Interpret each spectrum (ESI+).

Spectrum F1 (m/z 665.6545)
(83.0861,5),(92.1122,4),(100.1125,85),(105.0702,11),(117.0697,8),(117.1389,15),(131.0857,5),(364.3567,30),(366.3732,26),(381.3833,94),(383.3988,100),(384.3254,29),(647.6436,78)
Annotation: Fragments with one fitting formula: 117.1389 C6H17N2+, 105.0702 C8H9+, 100.1125 C6H14N+. RT 15.4 min.

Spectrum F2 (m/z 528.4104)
(83.0860,10) C6H11+,(85.1018,40) C6H13+,(87.0446,3),(89.0603,100) C4H9O2+,(117.0911,3),(133.0858,65) C6H13O3+,(141.1633,7) C10H21+,(177.1119,21) C8H17O4+
Annotation: [M+NH4]+ of C26H54O9; a weak lead is CCCCCCCCCCOCCOCCOCCOCCOCCOCCOCCOCCO or something close to it. Class: Organooxygen compounds. RT 15.4 min.
Ranked candidates for C26H54O9 [M+NH4]+: 0.47 CCCCCCCCCCOCCOCCOCCOCCOCCOCCOCCOCCO; 0.08 CC(C)CCCCCCCOCCOCCOCCOCCOCCOCCOCCOCCO; 0.04 CCCCCC(CCC)COCCOCCOCCOCCOCCOCCOCCOCCO; 0.41 something else

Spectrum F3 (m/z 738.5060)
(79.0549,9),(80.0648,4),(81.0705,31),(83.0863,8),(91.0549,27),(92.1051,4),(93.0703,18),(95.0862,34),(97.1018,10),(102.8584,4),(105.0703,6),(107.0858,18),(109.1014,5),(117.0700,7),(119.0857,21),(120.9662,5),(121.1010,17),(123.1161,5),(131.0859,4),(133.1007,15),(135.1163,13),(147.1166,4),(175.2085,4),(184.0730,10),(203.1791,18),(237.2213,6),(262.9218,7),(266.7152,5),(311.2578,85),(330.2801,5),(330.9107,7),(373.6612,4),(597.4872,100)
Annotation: Ion formula C41H73NO8P+; adduct and structure open. RT 15.3 min.

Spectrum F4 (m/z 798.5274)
(86.0970,13) C5H12N+,(102.0552,7) C4H8NO2+,(139.0153,13) C3H8O4P+,(184.0732,15) C5H15NO4P+,(198.0888,100) C6H17NO4P+,(199.0923,5),(313.2738,8),(599.5015,5)
Annotation: Tentative composition C43H77NO10P+. RT 15.4 min.

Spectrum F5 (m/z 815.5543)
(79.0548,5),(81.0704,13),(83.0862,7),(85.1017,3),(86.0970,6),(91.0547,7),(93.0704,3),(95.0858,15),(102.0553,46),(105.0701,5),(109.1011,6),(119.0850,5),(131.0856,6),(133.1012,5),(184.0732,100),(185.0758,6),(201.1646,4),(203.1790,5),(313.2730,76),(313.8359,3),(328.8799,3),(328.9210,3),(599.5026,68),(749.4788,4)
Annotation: Fragments with one fitting formula: 131.0856 C10H11+, 109.1011 C8H13+, 105.0701 C8H9+, 102.0553 C4H8NO2+, 95.0858 C7H11+, 91.0547 C7H7+, 86.0970 C5H12N+, 83.0862 C6H11+, 81.0704 C6H9+. RT 15.4 min.

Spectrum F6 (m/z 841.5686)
(79.0549,20) C6H7+,(81.0705,24) C6H9+,(83.0861,10) C6H11+,(86.0969,5) C5H12N+,(91.0548,28) C7H7+,(93.0703,26) C7H9+,(95.0861,33) C7H11+,(97.1018,7) C7H13+,(102.0553,64) C4H8NO2+,(105.0702,23) C8H9+,(107.0859,8) C8H11+,(109.1014,10) C8H13+,(117.0701,5) C9H9+,(119.0856,21) C9H11+,(121.1014,17) C9H13+,(123.1177,5) C9H15+,(131.0853,6) C10H11+,(133.1013,7) C10H13+,(135.1163,10) C10H15+,(146.9818,8),(149.1332,5) C11H17+,(184.0740,8) C5H15NO4P+,(203.1792,9) C15H23+,(265.2517,6),(339.2893,100),(420.8326,5),(450.9507,5),(453.2761,5) C27H37N2O4+,(625.5183,98),(658.4860,5) C43H64NO4+,(766.7492,5),(770.3599,5)
Annotation: Tentative composition C45H82N2O10P+. This ion alone may not settle the call. RT 15.3 min.

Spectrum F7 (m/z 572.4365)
(85.1018,31) C6H13+,(87.0448,4),(89.0603,100) C4H9O2+,(117.0914,5) C6H13O2+,(133.0858,58) C6H13O3+,(141.1635,5) C10H21+,(177.1117,16),(273.2424,3)
Annotation: [M+NH4]+ of C28H58O10; a weak lead is CCCCCCCCCCOCCOCCOCCOCCOCCOCCOCCOCCOCCO or something close to it. Class: Organooxygen compounds. RT 15.4 min.
Ranked candidates for C28H58O10 [M+NH4]+: 0.32 CCCCCCCCCCOCCOCCOCCOCCOCCOCCOCCOCCOCCO; 0.04 CC(C)CCCCCCCOCCOCCOCCOCCOCCOCCOCCOCCOCCO; 0.64 something else

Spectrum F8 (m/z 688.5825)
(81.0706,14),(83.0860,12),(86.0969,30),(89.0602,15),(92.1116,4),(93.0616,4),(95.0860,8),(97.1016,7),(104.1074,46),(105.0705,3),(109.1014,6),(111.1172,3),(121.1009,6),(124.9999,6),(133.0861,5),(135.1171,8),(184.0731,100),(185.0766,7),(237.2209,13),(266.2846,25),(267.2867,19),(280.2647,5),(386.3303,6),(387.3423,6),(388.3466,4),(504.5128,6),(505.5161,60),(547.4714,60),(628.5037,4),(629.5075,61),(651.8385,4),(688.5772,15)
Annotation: Probably SM 34:0;O2, C39H81N2O6P, as [M+H-H2O]+. The selected precursor is its M+1 isotope peak. RT 15.4 min.

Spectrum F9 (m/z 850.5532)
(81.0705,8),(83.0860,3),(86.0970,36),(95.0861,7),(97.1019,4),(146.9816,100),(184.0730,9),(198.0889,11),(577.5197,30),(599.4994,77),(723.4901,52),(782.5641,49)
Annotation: Fragments with one fitting formula: 95.0861 C7H11+, 86.0970 C5H12N+, 81.0705 C6H9+. RT 15.3 min.

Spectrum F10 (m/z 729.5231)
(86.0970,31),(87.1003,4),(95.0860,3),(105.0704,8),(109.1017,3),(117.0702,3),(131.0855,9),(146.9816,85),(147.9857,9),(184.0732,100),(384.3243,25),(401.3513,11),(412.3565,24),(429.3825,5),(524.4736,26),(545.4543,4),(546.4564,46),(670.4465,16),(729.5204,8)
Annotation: Tentative composition C38H76NNaO8P+. Class: Glycerophospholipids. The selected precursor is its M+1 isotope peak. RT 15.3 min.

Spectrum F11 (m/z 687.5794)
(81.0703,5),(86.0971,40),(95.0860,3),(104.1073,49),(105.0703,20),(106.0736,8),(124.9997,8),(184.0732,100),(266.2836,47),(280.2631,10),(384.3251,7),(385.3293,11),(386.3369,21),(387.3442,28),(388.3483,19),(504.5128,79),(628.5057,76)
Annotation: Probably SM 34:0;O2, C39H81N2O6P, as [M+H-H2O]+. RT 15.3 min.

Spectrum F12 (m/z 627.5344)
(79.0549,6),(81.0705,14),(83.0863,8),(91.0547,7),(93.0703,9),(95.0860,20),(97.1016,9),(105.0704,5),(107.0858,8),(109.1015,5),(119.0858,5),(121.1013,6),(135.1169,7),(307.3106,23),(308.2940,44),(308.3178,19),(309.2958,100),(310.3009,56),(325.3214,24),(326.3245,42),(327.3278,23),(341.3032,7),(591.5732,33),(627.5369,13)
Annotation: Fragments with one fitting formula: 135.1169 C10H15+, 121.1013 C9H13+, 107.0858 C8H11+, 105.0704 C8H9+, 97.1016 C7H13+, 95.0860 C7H11+, 93.0703 C7H9+, 91.0547 C7H7+, 83.0863 C6H11+, 81.0705 C6H9+, 79.0549 C6H7+. RT 15.4 min.

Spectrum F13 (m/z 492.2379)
(90.9773,7),(91.0545,5) C7H7+,(103.0550,5) C8H7+,(105.0703,50) C8H9+,(107.0495,61) C7H7O+,(121.0651,37) C8H9O+,(131.0493,7) C9H7O+,(131.0857,7) C10H11+,(133.0647,100) C9H9O+,(145.0645,54) C10H9O+,(147.0800,20) C10H11O+,(159.0806,33) C11H11O+,(163.0752,96) C10H11O2+,(171.0801,9) C12H11O+,(177.0910,7) C11H13O2+,(189.0908,28) C12H13O2+,(220.9338,6),(239.9539,5),(264.2671,8),(283.9629,5),(288.9219,7),(292.8983,5),(325.1413,6),(364.2763,5),(378.0544,5)
Annotation: Ion C29H34NO6+, likely [M+NH4]+ of C29H30O6; structure open. Class: Benzene and substituted derivatives. RT 15.4 min.
Ranked candidates for C29H30O6 [M+NH4]+: 0.09 c1ccc(OCC2CO2)c(Cc2cccc(Cc3ccccc3OCC3CO3)c2OCC2CO2)c1; 0.06 CC(c1ccc(OCC2CO2)cc1)(c1ccc(OCC2CO2)cc1)c1ccc(OCC2CO2)cc1; 0.04 c1cc(OCC2CO2)ccc1Cc1ccc(Cc2ccc(OCC3CO3)cc2)c(OCC2CO2)c1; 0.81 something else

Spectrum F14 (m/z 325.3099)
(81.0705,49) C6H9+,(83.0861,64) C6H11+,(85.1017,50) C6H13+,(91.0548,10) C7H7+,(93.0704,24) C7H9+,(95.0860,55) C7H11+,(97.0652,31) C6H9O+,(97.1016,67) C7H13+,(107.0859,29) C8H11+,(109.1015,40) C8H13+,(111.0807,23) C7H11O+,(111.1170,31) C8H15+,(115.0755,16) C6H11O2+,(121.1013,52) C9H13+,(123.1169,21) C9H15+,(125.0960,33) C8H13O+,(125.1328,9) C9H17+,(129.0910,13) C7H13O2+,(135.1167,72) C10H15+,(137.1323,11) C10H17+,(139.1116,41) C9H15O+,(149.1323,61) C11H17+,(151.1482,9) C11H19+,(153.1272,35) C10H17O+,(157.1224,9) C9H17O2+,(163.1479,40) C12H19+,(165.1636,9) C12H21+,(167.1428,27) C11H19O+,(177.1636,34) C13H21+,(181.1584,20) C12H21O+,(191.1791,24),(195.1745,15) C13H23O+,(205.1949,13),(209.1898,14) C14H25O+,(247.2417,100),(265.2522,67)
Annotation: Ion formula C21H41O2+; adduct and structure open. Class: Fatty Acyls. RT 15.4 min.

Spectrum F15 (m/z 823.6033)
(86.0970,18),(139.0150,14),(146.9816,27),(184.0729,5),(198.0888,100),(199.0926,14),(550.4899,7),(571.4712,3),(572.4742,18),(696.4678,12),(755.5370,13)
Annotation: Tentative composition C47H85NO8P+. RT 15.3 min.

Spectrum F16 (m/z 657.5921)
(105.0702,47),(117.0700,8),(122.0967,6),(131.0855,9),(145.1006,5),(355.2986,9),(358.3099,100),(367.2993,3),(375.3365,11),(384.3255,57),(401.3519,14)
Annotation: Tentative composition C42H77N2O3+. RT 15.4 min.

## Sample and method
Source: Homo sapiens
Mass spectrometer: Exactive (Thermo Scientific)
Study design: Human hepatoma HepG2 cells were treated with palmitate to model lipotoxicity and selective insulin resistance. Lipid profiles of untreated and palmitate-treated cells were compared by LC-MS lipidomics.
This injection: material: hepatoma cells; extract: chloroform/methanol; treatment: untreated control; strain: HepG2
Project: MetaboLights MTBLS582 - GNPS Global Analyses of Selective Insulin Resistance in Hepatocytes due to Palmitate Lipotoxicity
Accession: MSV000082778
